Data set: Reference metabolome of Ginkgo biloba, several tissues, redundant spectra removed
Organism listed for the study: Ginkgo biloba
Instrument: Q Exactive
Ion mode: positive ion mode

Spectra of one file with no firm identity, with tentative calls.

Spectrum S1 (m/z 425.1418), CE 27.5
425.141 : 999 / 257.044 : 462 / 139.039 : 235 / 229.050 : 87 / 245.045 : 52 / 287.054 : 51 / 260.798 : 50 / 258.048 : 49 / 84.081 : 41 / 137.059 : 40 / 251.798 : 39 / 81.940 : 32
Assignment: Small ions: 139.039 C7H7O3+, 84.081 C5H10N+.

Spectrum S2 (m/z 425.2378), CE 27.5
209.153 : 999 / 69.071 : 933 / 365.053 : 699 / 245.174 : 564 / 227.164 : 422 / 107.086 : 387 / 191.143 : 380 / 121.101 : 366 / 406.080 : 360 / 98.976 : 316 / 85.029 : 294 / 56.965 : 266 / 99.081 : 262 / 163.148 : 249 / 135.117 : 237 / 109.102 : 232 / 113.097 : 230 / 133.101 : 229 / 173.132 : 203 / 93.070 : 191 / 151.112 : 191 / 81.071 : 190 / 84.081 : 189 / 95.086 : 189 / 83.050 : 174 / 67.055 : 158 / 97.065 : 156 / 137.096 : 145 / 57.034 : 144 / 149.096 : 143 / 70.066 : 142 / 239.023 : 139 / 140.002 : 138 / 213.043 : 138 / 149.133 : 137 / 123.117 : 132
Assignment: Losses from the precursor: C6H12O6 to 245.174. Small ions: 173.132 C13H17+, 163.148 C12H19+, 151.112 C10H15O+, 149.133 C11H17+, 149.096 C10H13O+, 137.096 C9H13O+, 135.117 C10H15+, 133.101 C10H13+, 123.117 C9H15+, 121.101 C9H13+, 113.097 C7H13O+, 109.102 C8H13+, 107.086 C8H11+, 99.081 C6H11O+, 97.065 C6H9O+, 95.086 C7H11+, 93.070 C7H9+, 85.029 C4H5O2+, 84.081 C5H10N+, 83.050 C5H7O+, 70.066 C4H8N+.

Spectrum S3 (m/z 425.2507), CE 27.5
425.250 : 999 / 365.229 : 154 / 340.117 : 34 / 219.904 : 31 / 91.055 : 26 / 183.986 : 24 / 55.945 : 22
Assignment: Ion formula probably C21H38NaO7+. Estimated probability 0.74.
Possible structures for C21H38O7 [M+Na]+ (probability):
  CCCCCC(CCCC(CCCCOCC(=O)OCC)C(=O)O)OC(C)=O, p=0.12
  6-acetyloxy-2-[4-(1-carboxypropoxy)butyl]undecanoic acid, CCCCCC(CCCC(CCCCOC(CC)C(=O)O)C(=O)O)OC(C)=O, p=0.04
  something else, p=0.84
Fragment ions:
  425.250 precursor
  365.229 C19H34NaO5+ (loss of C2H4O2)
  91.055 C7H7+

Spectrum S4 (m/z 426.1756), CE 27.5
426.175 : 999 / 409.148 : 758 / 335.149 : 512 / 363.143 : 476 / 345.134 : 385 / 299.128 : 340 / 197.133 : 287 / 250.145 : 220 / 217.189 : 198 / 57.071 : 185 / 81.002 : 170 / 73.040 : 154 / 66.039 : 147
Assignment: Ion formula probably C20H28NO9+. Estimated probability 0.83.
Fragment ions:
  426.175 precursor
  363.143 C19H23O7+ (loss of CH5NO2)
  345.134 C19H21O6+ (loss of CH7NO3)
  335.149 C18H23O6+ (loss of C2H5NO3)
  299.128 C18H19O4+
  197.133 C15H17+
  57.071 C4H9+

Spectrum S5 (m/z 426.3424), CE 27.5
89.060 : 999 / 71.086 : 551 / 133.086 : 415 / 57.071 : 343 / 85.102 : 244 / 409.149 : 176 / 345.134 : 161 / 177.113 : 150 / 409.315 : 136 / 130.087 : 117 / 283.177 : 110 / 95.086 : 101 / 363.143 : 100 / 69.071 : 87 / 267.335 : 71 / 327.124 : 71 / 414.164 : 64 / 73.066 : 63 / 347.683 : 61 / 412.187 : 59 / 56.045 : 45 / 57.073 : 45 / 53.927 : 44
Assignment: Tentatively CCCCCCCCCOCCOCCOCCOCCOCCOCCO or a related isomer (C21H44O7, [M+NH4]+). Class: Organooxygen compounds. Estimated probability 0.51.
Possible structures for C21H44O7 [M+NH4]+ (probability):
  CCCCCCCCCOCCOCCOCCOCCOCCOCCO, p=0.37
  CC(C)CCCCCCOCCOCCOCCOCCOCCOCCO (in silico), p=0.04
  something else, p=0.59
Fragment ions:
  177.113 C8H17O4+
  133.086 C6H13O3+
  95.086 C7H11+
  89.060 C4H9O2+
  85.102 C6H13+
  73.066 C4H9O+
  71.086 C5H11+
  69.071 C5H9+
  57.071 C4H9+

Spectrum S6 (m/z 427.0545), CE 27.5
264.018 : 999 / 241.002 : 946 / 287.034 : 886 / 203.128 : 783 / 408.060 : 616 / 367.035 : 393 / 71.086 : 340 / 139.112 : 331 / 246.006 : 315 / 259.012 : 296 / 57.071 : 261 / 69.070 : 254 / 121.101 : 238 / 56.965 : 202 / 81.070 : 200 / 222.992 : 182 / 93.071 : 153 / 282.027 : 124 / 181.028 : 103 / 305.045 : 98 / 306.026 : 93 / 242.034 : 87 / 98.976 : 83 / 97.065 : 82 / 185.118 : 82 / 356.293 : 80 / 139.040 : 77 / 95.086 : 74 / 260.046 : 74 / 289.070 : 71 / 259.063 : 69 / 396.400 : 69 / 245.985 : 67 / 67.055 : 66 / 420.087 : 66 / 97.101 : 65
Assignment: Small ions: 139.112 C9H15O+, 139.040 C7H7O3+, 121.101 C9H13+, 97.101 C7H13+, 97.065 C6H9O+, 95.086 C7H11+, 81.070 C6H9+, 69.070 C5H9+.

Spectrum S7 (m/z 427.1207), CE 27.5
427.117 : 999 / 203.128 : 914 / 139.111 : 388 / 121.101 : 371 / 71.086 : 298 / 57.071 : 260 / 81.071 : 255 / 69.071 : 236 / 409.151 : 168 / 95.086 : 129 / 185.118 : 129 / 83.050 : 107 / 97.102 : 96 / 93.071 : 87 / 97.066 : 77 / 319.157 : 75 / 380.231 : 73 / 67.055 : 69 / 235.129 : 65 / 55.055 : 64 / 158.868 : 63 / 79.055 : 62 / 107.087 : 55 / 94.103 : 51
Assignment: Small ions: 139.111 C9H15O+, 121.101 C9H13+, 97.102 C7H13+, 95.086 C7H11+, 83.050 C5H7O+, 79.055 C6H7+. Tentative formulas, best first: C23H23O6S+, score 0.21.

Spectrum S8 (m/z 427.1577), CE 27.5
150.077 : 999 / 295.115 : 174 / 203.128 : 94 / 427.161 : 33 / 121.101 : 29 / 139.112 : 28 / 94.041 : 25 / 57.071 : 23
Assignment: Likely formula C16H22N6O8 ([M+H]+, ion C16H23N6O8+). Class: Purine nucleosides. Estimated probability 0.83.
Possible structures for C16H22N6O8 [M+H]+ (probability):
  CC(O)C(NC(=O)N(C)c1ncnc2c1ncn2C1OC(CO)C(O)C1O)C(=O)O, p=0.51
  something else, p=0.49
Fragment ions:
  427.161 precursor
  203.128 C10H19O4+
  150.077 C6H8N5+
